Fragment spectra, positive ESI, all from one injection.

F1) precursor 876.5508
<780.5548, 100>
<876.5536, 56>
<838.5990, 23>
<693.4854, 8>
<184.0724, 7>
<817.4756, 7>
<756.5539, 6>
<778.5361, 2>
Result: Tentative composition C50H80NNaO8P+. (p = 0.64). Elutes at 5.7 min.

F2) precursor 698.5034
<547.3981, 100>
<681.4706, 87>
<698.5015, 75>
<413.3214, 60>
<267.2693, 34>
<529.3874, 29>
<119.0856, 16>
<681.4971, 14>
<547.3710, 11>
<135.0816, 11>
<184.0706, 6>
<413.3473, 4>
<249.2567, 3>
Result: Tentative composition C42H68NO7+. Elutes at 5.8 min.

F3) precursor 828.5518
<828.5533, 100> <C46H80NNaO8P+ (precursor)>
<826.5955, 16>
<769.4792, 14> <C43H71NaO8P+>
<645.4856, 12>
<807.5734, 7>
<184.0733, 4>
<768.5532, 3>
<808.5878, 3>
<623.5058, 1>
<825.9361, 1>
<770.5590, 1>
<146.9810, 1>
<810.5945, 1>
Result: Tentative composition C46H80NNaO8P+. (p = 0.76). Elutes at 5.8 min.

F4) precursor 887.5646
<627.5343, 100> <C41H71O4+>
<887.5655, 25> <C47H84O13P+ (precursor)>
<830.5715, 16> <C45H83O11P+•>
<341.3058, 10> <C21H41O3+>
<184.0738, 3>
Result: A weak lead: PI 38:4, C47H83O13P, [M+H]+. (p = 0.60). Elutes at 5.9 min.

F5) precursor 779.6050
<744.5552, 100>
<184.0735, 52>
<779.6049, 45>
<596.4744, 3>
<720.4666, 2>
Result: Tentative composition C45H84N2O6P+. Elutes at 5.9 min.

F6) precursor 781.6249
<184.0732, 100> <C5H15NO4P+>
<603.5348, 17>
<185.0761, 13>
<587.0510, 11>
<779.0889, 5>
<722.4739, 5>
<598.4785, 3>
<597.4792, 3>
Result: Likely the lipid SM 40:4;O2 (C45H85N2O6P, [M+H]+). (p = 0.77). Elutes at 5.9 min.

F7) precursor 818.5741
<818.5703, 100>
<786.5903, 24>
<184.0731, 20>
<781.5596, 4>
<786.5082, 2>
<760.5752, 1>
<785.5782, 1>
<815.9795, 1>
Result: Tentative composition C47H81NO8P+. A better scan would help confirm this. Elutes at 5.9 min.

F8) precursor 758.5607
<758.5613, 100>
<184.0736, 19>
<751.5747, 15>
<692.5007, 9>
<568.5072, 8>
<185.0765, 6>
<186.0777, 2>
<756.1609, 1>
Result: A weak lead: PC 34:3, C42H78NO8P, [M+H]+. What was isolated is the M+2 isotope of that ion. (p = 0.55). Elutes at 6.0 min.

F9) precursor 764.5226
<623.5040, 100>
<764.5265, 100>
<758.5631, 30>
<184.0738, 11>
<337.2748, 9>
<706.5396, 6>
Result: Ion formula C43H75NO8P+; adduct and structure open. Elutes at 6.0 min.

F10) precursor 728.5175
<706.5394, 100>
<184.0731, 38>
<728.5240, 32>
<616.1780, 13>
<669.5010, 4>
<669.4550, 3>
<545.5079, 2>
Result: Tentative composition C38H76NNaO8P+. This ion alone may not settle the call. Much of the strong signal is not assigned to this ion. Elutes at 6.0 min.

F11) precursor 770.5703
<770.5681, 100> <C43H81NO8P+ (precursor)>
<184.0736, 30> <C5H15NO4P+>
<756.5552, 14> <C42H79NO8P+>
<768.1307, 1>
Result: Tentative composition C43H81NO8P+. Elutes at 6.0 min.

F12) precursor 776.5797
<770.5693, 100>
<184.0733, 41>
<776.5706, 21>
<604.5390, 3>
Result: Tentative composition C42H83NO9P+. Much of the strong signal is not assigned to this ion. Elutes at 6.0 min.

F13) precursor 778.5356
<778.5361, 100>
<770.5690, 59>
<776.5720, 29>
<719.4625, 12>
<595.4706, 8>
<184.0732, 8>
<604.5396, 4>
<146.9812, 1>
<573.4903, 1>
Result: Tentative composition C42H78NNaO8P+. Elutes at 6.0 min.

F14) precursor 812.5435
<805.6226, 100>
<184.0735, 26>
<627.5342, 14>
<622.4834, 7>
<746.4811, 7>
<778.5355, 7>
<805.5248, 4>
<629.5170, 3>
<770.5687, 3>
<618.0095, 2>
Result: Ion formula C44H79NO10P+; adduct and structure open. Much of the strong signal is not assigned to this ion. Elutes at 6.0 min.

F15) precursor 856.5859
<856.5847, 100> <C50H83NO8P+ (precursor)>
<184.0734, 21> <C5H15NO4P+>
<832.5867, 12>
<853.8776, 2>
Result: Likely formula C50H82NO8P ([M+H]+, ion C50H83NO8P+). (p = 0.82). Elutes at 6.0 min.

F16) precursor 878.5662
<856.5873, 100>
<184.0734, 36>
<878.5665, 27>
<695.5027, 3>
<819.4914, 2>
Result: Tentative composition C50H82NNaO8P+. This ion alone may not settle the call. Much of the strong signal is not assigned to this ion. Elutes at 6.0 min.

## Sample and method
Source: Mus musculus
Study design: Agouti mouse dams were fed control, Mediterranean or western diets before and during pregnancy and lactation. Plasma lipidomics of offspring at about 10 months of age tests whether prenatal diet changes lipid composition and metabolic risk.
Method: QTOF positive mode
Material: plasma
Time: 10.5 months of age
Treatment: control diet (maternal)
Project: Metabolomics Workbench ST000779 - GNPS - Lipidomics pilot project for mice exposure to bisphenol A and high fat diets
Repository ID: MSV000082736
